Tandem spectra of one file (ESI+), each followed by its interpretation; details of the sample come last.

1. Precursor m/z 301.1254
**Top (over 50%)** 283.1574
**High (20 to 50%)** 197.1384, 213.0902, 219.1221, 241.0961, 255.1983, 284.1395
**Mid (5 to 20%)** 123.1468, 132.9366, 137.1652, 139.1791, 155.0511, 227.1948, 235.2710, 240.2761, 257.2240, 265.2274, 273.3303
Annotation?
Ion formula probably C12H22NaO7+. Another ion of the same compound would help confirm this. RT 2.8 min.

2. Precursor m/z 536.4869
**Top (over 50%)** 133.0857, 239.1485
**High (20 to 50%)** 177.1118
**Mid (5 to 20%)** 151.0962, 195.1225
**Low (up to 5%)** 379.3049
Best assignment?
Fragments with one fitting formula: 151.0962 C6H15O4+, 133.0857 C6H13O3+. No confident formula. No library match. RT 14.2 min.

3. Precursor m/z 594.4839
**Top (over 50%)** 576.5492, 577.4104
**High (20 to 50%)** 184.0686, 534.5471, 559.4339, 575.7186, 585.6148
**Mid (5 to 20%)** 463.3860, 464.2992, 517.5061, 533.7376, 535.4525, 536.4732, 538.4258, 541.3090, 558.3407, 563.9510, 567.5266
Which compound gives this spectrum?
Ion formula C32H69NO6P+; adduct and structure open. This scan alone may not settle the call. RT 17.4 min.

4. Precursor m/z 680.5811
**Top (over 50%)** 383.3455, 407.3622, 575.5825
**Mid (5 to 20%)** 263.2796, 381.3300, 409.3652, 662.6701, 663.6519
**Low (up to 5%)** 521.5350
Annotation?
Ion formula C41H78NO6+; adduct and structure open. This scan alone may not settle the call. RT 24.1 min.

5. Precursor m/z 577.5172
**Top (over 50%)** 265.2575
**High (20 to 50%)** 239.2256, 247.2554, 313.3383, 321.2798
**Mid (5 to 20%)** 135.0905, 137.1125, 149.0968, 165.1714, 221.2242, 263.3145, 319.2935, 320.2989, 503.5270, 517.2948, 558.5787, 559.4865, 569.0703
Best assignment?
Ion formula probably C37H69O4+. RT 26.1 min.

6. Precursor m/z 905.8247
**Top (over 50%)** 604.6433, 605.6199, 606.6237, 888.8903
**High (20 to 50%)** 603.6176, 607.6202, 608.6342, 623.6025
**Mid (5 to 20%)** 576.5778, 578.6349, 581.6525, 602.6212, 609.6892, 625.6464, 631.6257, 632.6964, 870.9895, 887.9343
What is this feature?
Ion formula C56H109N2O6+; adduct and structure open. Another ion of the same compound would help confirm this. RT 28.5 min.

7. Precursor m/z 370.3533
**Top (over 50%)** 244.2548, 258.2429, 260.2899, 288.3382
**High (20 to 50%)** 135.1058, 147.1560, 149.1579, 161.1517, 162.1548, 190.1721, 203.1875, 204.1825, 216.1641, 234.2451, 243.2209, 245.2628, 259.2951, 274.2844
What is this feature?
Ion formula C27H45+; adduct and structure open. The selected precursor is its M+1 isotope peak. RT 28.7 min.

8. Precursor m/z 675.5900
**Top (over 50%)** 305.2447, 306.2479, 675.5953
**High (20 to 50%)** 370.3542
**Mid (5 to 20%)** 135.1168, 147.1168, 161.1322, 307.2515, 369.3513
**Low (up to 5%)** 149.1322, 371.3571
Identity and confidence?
Fragments with one fitting formula: 161.1322 C12H17+, 147.1168 C11H15+, 135.1168 C10H15+. No confident formula. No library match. RT 29.5 min.

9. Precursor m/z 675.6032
**Top (over 50%)** 307.2634 [C20H35O2+]
**Mid (5 to 20%)** 369.3774
**Low (up to 5%)** 545.3712, 615.4742, 657.7231, 658.6299
What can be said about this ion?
[M+Na]+ of C45H80O2; a weak lead is CCCCCCCCCCCCCCCCCC(=O)OC1CCC2(C)C(=CCC3C2CCC2(C)C(C(C)CCCC(C)C)CCC32)C1 or something close to it. RT 30.5 min.
Chance of each structure for C45H80O2 [M+Na]+: CCCCCCCCCCCCCCCCCC(=O)OC1CCC2(C)C(=CCC3C2CCC2(C)C(C(C)CCCC(C)C)CCC32)C1: 0.34; CCCCCCCCC=CCCCCCCCC(=O)OC1CCC2(C)C(CCC3C2CCC2(C)C(C(C)CCCC(C)C)CCC32)C1: 0.06; something else: 0.60

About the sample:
Organism or sample type: Homo sapiens
Mass spectrometer: LTQ Velos ETD
Method: LC-MS/MS lipidomics, positive mode
Material: blood plasma
Data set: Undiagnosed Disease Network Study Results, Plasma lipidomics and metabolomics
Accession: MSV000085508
